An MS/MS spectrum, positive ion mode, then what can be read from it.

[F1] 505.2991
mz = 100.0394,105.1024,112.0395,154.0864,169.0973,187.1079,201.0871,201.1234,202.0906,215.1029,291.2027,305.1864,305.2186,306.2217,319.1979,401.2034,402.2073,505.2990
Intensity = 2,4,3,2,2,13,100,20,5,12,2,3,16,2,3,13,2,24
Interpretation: Tentative composition C21H41N6O8+. Estimated probability 0.58. RT = 2.2 min.
Peaks: m/z 187.1079 C8H15N2O3+ | m/z 201.0871 C8H13N2O4+ | m/z 305.2186 C13H29N4O4+ | m/z 401.2034 C17H29N4O7+ | m/z 505.2990 precursor
Ranked candidates for C21H40N6O8 [M+H]+: CC(=O)N(O)CCCNC(=O)CCC(=O)N(O)CCCCCNC(=O)CCC(=O)N(O)CCCN, p=14% | other, p=86%

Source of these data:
Sample origin: Streptomyces sp.
Instrument: Q Exactive
Preparation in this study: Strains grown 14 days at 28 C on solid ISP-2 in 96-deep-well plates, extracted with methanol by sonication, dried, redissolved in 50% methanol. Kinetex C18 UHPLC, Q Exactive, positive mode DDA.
Sample metadata: time: 14 days; material: culture extract; method: C18 reversed phase, positive mode DDA, Q Exactive; extract: methanol; medium: ISP-2 agar
Data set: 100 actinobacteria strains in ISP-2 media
